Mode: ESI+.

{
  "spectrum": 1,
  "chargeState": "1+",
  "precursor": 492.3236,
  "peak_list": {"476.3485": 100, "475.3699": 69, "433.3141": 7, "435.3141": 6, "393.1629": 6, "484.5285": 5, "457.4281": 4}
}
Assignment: Ion formula probably C28H47NO4P+. This scan alone may not settle the call. Much of the strong signal is not assigned to this ion. It comes off at 1165 s.

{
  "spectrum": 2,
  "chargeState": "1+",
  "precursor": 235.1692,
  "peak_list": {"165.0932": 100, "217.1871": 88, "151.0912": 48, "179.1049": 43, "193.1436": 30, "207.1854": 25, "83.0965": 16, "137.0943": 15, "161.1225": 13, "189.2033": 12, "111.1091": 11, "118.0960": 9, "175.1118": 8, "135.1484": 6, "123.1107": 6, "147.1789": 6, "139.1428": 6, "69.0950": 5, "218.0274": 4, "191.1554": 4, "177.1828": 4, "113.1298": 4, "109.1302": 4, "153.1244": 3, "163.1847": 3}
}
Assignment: Ion formula probably C15H23O2+. Much of the strong signal is not assigned to this ion. It comes off at 1203 s.

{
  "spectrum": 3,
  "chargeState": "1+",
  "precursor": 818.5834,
  "peak_list": {"255.2312": [100, "C16H31O2+"], "133.0857": [12, "C6H13O3+"]}
}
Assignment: [M+NH4]+ of C40H80O15; a weak lead is CCCCCCCCCCCCCC(=O)OCCOCCOCCOCCOCCOCCOCCOCCOCCOCCOCCOCCOCCO or something close to it. (p = 0.52). It comes off at 1195 s.
Possible structures for C40H80O15 [M+NH4]+ (probability): CCCCCCCCCCCCCC(=O)OCCOCCOCCOCCOCCOCCOCCOCCOCCOCCOCCOCCOCCO 0.45 | not listed 0.55

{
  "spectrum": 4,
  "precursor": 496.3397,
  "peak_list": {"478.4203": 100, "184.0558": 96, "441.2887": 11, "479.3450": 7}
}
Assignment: Ion formula probably C24H51NO7P+. This scan alone may not settle the call. Much of the strong signal is not assigned to this ion. It comes off at 1188 s.

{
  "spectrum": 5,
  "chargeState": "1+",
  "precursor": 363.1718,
  "peak_list": {"307.1088": [100, "C16H20O4P+"], "251.0463": [99, "C12H12O4P+"], "363.1712": [29, "precursor"]}
}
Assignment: Ion formula probably C20H28O4P+. (p = 0.54). It comes off at 1174 s.
Possible structures for C20H27O4P [M+H]+ (probability): bis(4-tert-butylphenyl) hydrogen phosphate, CC(C)(C)c1ccc(OP(=O)(O)Oc2ccc(C(C)(C)C)cc2)cc1 0.23 | bis(2-tert-butylphenyl) hydrogen phosphate, CC(C)(C)c1ccccc1OP(=O)(O)Oc1ccccc1C(C)(C)C 0.08 | not listed 0.69

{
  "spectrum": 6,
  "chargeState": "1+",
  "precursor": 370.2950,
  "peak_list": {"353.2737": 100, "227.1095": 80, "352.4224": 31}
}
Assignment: Ion formula probably C21H40NO4+. This scan alone may not settle the call. Much of the strong signal is not assigned to this ion. It comes off at 1158 s.

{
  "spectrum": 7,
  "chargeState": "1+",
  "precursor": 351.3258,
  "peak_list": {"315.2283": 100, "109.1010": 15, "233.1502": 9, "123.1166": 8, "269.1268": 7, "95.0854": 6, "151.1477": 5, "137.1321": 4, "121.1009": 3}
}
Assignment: Ion formula probably C23H43O2+. This scan alone may not settle the call. It comes off at 1150 s.

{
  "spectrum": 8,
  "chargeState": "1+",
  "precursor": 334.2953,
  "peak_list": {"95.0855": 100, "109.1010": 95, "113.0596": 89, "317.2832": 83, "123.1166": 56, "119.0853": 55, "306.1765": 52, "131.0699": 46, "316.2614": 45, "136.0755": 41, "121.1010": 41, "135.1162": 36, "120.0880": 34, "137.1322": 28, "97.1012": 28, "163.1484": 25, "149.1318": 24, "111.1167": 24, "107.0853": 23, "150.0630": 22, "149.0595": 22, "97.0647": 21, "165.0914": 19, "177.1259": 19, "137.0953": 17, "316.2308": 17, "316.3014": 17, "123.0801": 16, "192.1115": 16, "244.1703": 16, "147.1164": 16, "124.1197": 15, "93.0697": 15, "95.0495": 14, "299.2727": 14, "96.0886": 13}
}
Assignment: By mass alone: 123.1166 C9H15+, 121.1010 C9H13+, 119.0853 C9H11+, 111.1167 C8H15+, 109.1010 C8H13+, 107.0853 C8H11+, 97.1012 C7H13+, 95.0855 C7H11+, 95.0495 C6H7O+, 93.0697 C7H9+. Ranked ion formulas (unconfirmed): C18H40NO4+ (80% of fragment height). It comes off at 1192 s.

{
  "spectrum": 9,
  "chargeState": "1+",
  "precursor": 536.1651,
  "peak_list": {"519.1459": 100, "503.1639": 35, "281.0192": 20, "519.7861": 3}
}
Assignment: Likely siloxane background ion. This scan alone may not settle the call. (p = 0.93). It comes off at 1186 s.

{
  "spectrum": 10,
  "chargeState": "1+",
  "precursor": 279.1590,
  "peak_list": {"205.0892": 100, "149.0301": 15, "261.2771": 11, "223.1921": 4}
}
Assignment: Ion formula C16H23O4+; adduct and structure open. This scan alone may not settle the call. Much of the strong signal is not assigned to this ion. It comes off at 1181 s.

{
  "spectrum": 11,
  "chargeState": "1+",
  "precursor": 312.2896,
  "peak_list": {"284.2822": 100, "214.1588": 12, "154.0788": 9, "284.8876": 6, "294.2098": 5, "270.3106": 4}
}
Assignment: Ion formula probably C19H38NO2+. Much of the strong signal is not assigned to this ion. It comes off at 1160 s.

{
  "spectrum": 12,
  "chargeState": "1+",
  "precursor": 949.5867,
  "peak_list": {"475.3506": 100, "363.2151": [57, "C21H31O5+"], "419.2661": [51, "C18H45O6P2+"], "307.1133": 11, "251.0335": 5}
}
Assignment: Ion formula probably C56H87O8P2+. This scan alone may not settle the call. (p = 0.74). It comes off at 1202 s.
Possible structures for C28H43O4P [2M+H]+ (probability): bis(2,4-ditert-butylphenyl) hydrogen phosphate, CC(C)(C)c1ccc(OP(=O)(O)Oc2ccc(C(C)(C)C)cc2C(C)(C)C)c(C(C)(C)C)c1 0.29 | bis(2,6-ditert-butylphenyl) hydrogen phosphate, CC(C)(C)c1cccc(C(C)(C)C)c1OP(=O)(O)Oc1c(C(C)(C)C)cccc1C(C)(C)C 0.03 | not listed 0.68

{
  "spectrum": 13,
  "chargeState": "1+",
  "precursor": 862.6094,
  "peak_list": {"255.2310": [100, "C16H31O2+"], "133.0856": [12, "C6H13O3+"]}
}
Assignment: [M+NH4]+ of C42H84O16; a weak lead is CCCCCCCCCCCCCC(=O)OCCOCCOCCOCCOCCOCCOCCOCCOCCOCCOCCOCCOCCOCCO or something close to it. (p = 0.52). It comes off at 1189 s.
Possible structures for C42H84O16 [M+NH4]+ (probability): CCCCCCCCCCCCCC(=O)OCCOCCOCCOCCOCCOCCOCCOCCOCCOCCOCCOCCOCCOCCO 0.48 | not listed 0.52

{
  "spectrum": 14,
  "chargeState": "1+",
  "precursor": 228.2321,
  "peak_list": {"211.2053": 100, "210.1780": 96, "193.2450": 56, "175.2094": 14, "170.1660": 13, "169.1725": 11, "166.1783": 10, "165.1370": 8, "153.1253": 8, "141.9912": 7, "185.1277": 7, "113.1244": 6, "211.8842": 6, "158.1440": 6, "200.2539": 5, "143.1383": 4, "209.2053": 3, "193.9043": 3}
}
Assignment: Ion formula probably C14H30NO+. It comes off at 1143 s.

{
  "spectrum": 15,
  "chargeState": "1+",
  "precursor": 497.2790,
  "peak_list": {"441.2496": [100, "C25H39NaO3P+"], "479.3927": 16, "227.1712": 15, "228.1735": 7, "480.3547": 7, "478.3759": 5, "442.2405": 4, "184.0614": 4}
}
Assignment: C28H43NaO4P+; most likely C28H43O4P as [M+Na]+. No structure assigned. Another ion of the same compound would help confirm this. (p = 0.70). It comes off at 1166 s.

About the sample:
Source: Homo sapiens
Mass spectrometer: LTQ Orbitrap Velos
Sample: time: 36 h; treatment: mock infection (control); material: primary lung fibroblasts; method: lipidomics LC-MS/MS, HSST3 column, positive mode
Data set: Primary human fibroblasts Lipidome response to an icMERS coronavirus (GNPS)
